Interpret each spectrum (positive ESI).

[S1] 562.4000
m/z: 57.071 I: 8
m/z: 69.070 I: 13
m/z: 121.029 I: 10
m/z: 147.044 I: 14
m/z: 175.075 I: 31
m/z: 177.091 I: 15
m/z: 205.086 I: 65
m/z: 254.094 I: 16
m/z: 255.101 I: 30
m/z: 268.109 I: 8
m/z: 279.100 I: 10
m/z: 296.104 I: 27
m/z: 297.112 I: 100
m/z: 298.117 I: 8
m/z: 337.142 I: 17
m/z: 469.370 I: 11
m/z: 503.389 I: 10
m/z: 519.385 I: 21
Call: Low-mass fragments fit 69.070 C5H9+. No confident formula. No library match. RT = 9.2 min

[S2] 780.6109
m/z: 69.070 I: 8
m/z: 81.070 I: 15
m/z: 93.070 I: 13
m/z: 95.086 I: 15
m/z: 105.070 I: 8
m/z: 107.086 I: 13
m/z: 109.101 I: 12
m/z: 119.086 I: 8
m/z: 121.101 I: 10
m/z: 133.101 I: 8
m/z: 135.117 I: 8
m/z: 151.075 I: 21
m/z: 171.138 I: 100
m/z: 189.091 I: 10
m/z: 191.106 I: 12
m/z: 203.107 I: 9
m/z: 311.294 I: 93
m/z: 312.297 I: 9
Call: Low-mass fragments fit 171.138 C10H19O2+, 135.117 C10H15+, 119.086 C9H11+, 109.101 C8H13+, 107.086 C8H11+, 105.070 C8H9+, 95.086 C7H11+, 93.070 C7H9+, 81.070 C6H9+, 69.070 C5H9+. No confident formula. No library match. RT = 9.4 min

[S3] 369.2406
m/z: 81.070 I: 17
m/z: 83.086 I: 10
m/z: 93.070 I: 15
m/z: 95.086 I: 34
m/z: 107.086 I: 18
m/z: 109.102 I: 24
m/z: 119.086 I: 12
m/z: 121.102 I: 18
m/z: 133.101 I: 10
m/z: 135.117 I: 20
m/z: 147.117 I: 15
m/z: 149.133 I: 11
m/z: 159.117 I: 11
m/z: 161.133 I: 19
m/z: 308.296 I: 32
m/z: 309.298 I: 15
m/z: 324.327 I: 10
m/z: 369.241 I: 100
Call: Low-mass fragments fit 161.133 C12H17+, 159.117 C12H15+, 149.133 C11H17+, 147.117 C11H15+, 135.117 C10H15+, 119.086 C9H11+, 109.102 C8H13+, 107.086 C8H11+, 95.086 C7H11+, 93.070 C7H9+, 81.070 C6H9+. No confident formula. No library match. RT = 7.6 min

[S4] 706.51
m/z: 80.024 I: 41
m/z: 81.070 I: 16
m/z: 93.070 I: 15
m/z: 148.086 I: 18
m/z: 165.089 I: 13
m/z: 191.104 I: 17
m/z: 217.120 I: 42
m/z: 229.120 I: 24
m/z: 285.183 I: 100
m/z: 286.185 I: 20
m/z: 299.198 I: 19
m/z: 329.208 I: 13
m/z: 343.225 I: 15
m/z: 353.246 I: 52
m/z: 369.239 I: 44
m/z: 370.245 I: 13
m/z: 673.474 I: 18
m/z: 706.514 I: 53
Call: Low-mass fragments fit 93.070 C7H9+, 81.070 C6H9+, 80.024 C3H2N3+. No confident formula. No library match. RT = 7.9 min

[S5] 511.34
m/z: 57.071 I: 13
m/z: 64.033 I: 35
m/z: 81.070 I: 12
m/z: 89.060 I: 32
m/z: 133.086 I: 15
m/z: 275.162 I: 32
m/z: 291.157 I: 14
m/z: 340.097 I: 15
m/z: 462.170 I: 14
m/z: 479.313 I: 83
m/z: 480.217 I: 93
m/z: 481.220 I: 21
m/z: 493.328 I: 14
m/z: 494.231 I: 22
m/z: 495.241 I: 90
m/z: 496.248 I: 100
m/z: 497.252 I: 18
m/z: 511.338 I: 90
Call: Low-mass fragments fit 89.060 C4H9O2+, 81.070 C6H9+. Possible markers: 89.060 (polyethylene glycol unit). No confident formula. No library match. RT = 6.8 min

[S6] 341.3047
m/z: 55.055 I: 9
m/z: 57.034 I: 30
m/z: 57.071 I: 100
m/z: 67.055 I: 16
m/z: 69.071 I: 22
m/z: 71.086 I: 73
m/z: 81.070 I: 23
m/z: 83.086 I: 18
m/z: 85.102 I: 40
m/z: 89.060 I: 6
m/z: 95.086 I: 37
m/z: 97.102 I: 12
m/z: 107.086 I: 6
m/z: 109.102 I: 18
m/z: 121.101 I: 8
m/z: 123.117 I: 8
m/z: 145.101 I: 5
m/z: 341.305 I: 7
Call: Low-mass fragments fit 123.117 C9H15+, 109.102 C8H13+, 107.086 C8H11+, 97.102 C7H13+, 95.086 C7H11+, 89.060 C4H9O2+, 85.102 C6H13+, 83.086 C6H11+, 81.070 C6H9+. No confident formula. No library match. RT = 7.3 min

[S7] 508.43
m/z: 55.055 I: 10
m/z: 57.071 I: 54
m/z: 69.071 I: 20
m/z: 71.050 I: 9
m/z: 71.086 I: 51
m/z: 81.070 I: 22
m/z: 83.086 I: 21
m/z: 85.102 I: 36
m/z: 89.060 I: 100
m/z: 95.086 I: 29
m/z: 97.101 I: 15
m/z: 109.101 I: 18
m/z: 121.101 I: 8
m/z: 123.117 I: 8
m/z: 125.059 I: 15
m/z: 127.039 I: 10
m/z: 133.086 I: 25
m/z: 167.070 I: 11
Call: Low-mass fragments fit 127.039 C6H7O3+, 125.059 C7H9O2+, 123.117 C9H15+, 109.101 C8H13+, 97.101 C7H13+, 95.086 C7H11+, 89.060 C4H9O2+, 85.102 C6H13+, 83.086 C6H11+, 81.070 C6H9+, 71.050 C4H7O+. Possible markers: 89.060 (polyethylene glycol unit). No confident formula. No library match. RT = 8.8 min

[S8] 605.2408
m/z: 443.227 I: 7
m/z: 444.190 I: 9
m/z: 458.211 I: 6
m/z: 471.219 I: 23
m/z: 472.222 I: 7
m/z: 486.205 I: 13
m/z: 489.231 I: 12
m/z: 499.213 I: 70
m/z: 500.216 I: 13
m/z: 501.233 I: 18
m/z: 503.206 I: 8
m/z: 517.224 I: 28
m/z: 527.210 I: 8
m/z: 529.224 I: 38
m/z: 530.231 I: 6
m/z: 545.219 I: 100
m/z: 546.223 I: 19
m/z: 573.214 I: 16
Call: No confident formula. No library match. RT = 11.0 min

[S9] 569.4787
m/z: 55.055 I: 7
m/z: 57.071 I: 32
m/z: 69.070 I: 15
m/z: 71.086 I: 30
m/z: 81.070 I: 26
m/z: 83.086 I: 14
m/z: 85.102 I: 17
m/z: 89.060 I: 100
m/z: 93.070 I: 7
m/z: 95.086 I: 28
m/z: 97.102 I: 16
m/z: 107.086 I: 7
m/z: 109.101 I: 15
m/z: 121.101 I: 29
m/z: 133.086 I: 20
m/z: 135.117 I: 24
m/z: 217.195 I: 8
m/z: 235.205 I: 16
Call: Low-mass fragments fit 135.117 C10H15+, 109.101 C8H13+, 107.086 C8H11+, 97.102 C7H13+, 95.086 C7H11+, 93.070 C7H9+, 89.060 C4H9O2+, 85.102 C6H13+, 83.086 C6H11+, 81.070 C6H9+, 71.086 C5H11+, 69.070 C5H9+. Possible markers: 89.060 (polyethylene glycol unit). No confident formula. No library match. RT = 9.2 min

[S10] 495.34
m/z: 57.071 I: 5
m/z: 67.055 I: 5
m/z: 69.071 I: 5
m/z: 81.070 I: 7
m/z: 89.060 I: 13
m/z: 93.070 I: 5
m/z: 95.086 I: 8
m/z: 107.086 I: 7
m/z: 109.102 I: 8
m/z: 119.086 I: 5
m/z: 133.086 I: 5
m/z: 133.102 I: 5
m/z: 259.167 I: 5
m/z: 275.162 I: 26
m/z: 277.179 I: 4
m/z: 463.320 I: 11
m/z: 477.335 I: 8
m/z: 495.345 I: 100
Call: Low-mass fragments fit 119.086 C9H11+, 109.102 C8H13+, 107.086 C8H11+, 93.070 C7H9+, 89.060 C4H9O2+, 81.070 C6H9+. Possible markers: 89.060 (polyethylene glycol unit). No confident formula. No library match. RT = 7.8 min

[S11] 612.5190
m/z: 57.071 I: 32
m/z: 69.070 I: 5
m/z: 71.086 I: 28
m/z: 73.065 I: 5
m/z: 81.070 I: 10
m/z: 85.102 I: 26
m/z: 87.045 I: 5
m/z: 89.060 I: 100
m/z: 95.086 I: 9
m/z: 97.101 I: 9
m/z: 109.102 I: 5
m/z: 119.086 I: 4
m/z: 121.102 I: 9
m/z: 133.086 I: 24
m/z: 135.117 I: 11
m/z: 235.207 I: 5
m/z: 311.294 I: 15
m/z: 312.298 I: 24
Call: Low-mass fragments fit 135.117 C10H15+, 97.101 C7H13+, 95.086 C7H11+, 89.060 C4H9O2+, 85.102 C6H13+, 81.070 C6H9+, 73.065 C4H9O+, 71.086 C5H11+, 69.070 C5H9+. Possible markers: 89.060 (polyethylene glycol unit). No confident formula. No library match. RT = 9.2 min

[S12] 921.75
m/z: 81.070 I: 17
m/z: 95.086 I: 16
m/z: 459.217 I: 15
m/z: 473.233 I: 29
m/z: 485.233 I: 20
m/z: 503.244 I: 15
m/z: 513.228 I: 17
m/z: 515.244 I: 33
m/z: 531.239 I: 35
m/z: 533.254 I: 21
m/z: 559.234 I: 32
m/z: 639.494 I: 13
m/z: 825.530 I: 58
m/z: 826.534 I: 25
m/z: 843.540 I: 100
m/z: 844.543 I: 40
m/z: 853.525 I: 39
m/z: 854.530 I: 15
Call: Low-mass fragments fit 95.086 C7H11+, 81.070 C6H9+. No confident formula. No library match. RT = 10.0 min

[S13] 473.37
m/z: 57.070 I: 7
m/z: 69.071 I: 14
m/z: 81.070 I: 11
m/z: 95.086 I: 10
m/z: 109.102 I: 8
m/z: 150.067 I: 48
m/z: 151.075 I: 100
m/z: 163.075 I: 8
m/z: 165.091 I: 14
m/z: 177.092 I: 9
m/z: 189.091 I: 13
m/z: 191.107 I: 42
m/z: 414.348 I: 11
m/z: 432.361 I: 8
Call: Low-mass fragments fit 109.102 C8H13+, 95.086 C7H11+, 81.070 C6H9+. No confident formula. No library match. RT = 8.5 min

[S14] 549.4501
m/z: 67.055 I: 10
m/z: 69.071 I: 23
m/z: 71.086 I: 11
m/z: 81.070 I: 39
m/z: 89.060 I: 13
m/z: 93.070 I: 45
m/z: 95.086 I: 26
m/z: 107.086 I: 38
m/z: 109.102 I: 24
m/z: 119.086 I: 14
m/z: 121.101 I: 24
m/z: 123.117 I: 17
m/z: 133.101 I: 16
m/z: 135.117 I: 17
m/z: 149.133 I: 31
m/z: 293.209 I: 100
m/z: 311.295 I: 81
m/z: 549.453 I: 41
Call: Low-mass fragments fit 149.133 C11H17+, 135.117 C10H15+, 123.117 C9H15+, 119.086 C9H11+, 109.102 C8H13+, 107.086 C8H11+, 95.086 C7H11+, 93.070 C7H9+, 89.060 C4H9O2+, 81.070 C6H9+, 71.086 C5H11+. No confident formula. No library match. RT = 8.7 min

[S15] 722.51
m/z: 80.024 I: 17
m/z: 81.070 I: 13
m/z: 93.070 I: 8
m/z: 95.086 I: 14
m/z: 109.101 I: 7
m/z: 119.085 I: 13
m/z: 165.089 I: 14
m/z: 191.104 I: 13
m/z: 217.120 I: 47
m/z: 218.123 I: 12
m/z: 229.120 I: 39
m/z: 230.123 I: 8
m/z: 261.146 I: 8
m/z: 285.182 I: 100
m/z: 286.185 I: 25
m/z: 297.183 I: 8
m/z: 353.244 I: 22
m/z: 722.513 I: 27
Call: Low-mass fragments fit 119.085 C9H11+, 109.101 C8H13+, 95.086 C7H11+, 93.070 C7H9+, 81.070 C6H9+. No confident formula. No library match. RT = 7.9 min

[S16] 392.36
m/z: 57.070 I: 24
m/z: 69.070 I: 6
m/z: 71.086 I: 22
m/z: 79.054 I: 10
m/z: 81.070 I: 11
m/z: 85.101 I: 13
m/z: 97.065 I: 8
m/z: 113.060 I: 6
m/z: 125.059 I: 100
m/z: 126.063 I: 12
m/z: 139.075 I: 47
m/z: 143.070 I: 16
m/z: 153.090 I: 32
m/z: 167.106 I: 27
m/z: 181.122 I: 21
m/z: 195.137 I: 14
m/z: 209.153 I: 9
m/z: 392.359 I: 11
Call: Ion formula probably C26H47O2+. The selected precursor is its M+1 isotope peak. RT = 9.0 min

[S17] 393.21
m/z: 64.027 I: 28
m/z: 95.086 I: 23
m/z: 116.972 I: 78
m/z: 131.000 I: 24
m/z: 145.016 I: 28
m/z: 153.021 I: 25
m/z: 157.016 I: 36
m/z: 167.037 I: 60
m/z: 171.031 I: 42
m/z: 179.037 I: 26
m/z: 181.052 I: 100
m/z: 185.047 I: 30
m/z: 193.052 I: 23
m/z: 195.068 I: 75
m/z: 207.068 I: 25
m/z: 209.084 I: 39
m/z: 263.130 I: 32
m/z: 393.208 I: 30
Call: Low-mass fragments fit 95.086 C7H11+. No confident formula. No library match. RT = 7.5 min

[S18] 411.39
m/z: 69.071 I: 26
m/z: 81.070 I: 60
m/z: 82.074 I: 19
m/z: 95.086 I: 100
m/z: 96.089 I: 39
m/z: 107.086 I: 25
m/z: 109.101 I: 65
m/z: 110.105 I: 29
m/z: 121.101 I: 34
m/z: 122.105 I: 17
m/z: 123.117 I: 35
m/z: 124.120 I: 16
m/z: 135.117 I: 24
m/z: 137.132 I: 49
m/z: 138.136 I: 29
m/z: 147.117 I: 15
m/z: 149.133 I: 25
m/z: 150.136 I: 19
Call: Low-mass fragments fit 149.133 C11H17+, 147.117 C11H15+, 137.132 C10H17+, 135.117 C10H15+, 123.117 C9H15+, 109.101 C8H13+, 107.086 C8H11+, 95.086 C7H11+, 81.070 C6H9+. No confident formula. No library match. RT = 10.0 min

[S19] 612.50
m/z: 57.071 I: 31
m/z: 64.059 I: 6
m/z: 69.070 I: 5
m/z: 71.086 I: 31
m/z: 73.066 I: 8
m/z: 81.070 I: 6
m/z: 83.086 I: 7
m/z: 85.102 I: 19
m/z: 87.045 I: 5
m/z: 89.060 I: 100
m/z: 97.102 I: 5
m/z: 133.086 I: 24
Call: Low-mass fragments fit 89.060 C4H9O2+, 87.045 C4H7O2+, 85.102 C6H13+, 83.086 C6H11+, 81.070 C6H9+, 69.070 C5H9+. Possible markers: 89.060 (polyethylene glycol unit). No confident formula. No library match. RT = 8.2 min

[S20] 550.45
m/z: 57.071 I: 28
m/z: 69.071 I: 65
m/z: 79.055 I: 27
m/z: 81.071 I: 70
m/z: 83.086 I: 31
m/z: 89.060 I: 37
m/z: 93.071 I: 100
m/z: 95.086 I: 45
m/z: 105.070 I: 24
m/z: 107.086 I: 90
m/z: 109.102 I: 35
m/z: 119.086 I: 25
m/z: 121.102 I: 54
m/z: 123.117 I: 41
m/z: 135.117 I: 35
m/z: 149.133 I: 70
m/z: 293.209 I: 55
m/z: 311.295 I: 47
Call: Low-mass fragments fit 149.133 C11H17+, 135.117 C10H15+, 123.117 C9H15+, 119.086 C9H11+, 109.102 C8H13+, 107.086 C8H11+, 105.070 C8H9+, 95.086 C7H11+, 93.071 C7H9+, 89.060 C4H9O2+. Possible markers: 89.060 (polyethylene glycol unit). No confident formula. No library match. RT = 8.7 min

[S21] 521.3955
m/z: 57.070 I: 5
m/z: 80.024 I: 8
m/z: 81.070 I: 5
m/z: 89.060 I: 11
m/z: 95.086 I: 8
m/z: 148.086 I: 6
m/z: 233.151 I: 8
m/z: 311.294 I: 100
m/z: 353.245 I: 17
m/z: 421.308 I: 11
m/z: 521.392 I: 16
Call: Low-mass fragments fit 95.086 C7H11+, 89.060 C4H9O2+, 81.070 C6H9+. No confident formula. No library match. RT = 8.4 min

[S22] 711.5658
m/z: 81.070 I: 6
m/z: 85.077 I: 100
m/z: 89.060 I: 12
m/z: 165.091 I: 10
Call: Low-mass fragments fit 89.060 C4H9O2+, 85.077 C4H9N2+, 81.070 C6H9+. No confident formula. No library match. RT = 9.4 min

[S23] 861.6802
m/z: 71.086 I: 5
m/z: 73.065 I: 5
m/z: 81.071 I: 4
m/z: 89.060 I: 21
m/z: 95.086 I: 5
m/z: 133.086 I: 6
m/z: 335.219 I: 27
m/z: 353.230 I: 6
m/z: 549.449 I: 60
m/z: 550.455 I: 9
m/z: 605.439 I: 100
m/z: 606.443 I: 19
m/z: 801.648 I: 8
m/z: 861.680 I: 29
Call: Low-mass fragments fit 95.086 C7H11+, 89.060 C4H9O2+. Possible markers: 89.060 (polyethylene glycol unit). No confident formula. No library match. RT = 10.2 min

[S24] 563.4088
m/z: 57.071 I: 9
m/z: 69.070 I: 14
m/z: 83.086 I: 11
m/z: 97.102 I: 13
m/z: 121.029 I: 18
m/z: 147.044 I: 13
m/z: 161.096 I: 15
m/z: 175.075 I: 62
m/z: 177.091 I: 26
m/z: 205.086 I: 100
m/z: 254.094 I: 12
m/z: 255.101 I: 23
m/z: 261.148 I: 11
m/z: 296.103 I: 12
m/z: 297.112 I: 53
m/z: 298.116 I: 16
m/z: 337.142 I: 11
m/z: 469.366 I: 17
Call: Low-mass fragments fit 161.096 C11H13O+, 97.102 C7H13+, 83.086 C6H11+, 69.070 C5H9+. No confident formula. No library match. RT = 9.2 min

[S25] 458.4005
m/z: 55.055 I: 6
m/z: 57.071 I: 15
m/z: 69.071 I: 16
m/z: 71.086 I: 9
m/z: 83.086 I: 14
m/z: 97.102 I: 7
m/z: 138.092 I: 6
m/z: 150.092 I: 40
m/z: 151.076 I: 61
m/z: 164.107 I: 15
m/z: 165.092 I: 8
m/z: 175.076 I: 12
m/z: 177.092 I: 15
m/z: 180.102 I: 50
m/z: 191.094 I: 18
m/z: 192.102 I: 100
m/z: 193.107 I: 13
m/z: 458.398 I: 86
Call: Low-mass fragments fit 165.092 C10H13O2+, 164.107 C10H14NO+, 151.076 C9H11O2+, 150.092 C9H12NO+, 138.092 C8H12NO+. No confident formula. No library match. RT = 9.3 min

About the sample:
Species: Euphorbiaceae
Instrument: Q-Exactive Plus
Preparation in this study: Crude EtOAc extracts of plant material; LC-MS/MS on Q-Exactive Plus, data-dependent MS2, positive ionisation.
Setting: New Caledonia
Method: Q-Exactive Plus, ddMS2, positive mode
Material: plant crude extract
Extract: ethyl acetate
Study: New Caledonian Euphorbiaceae part2
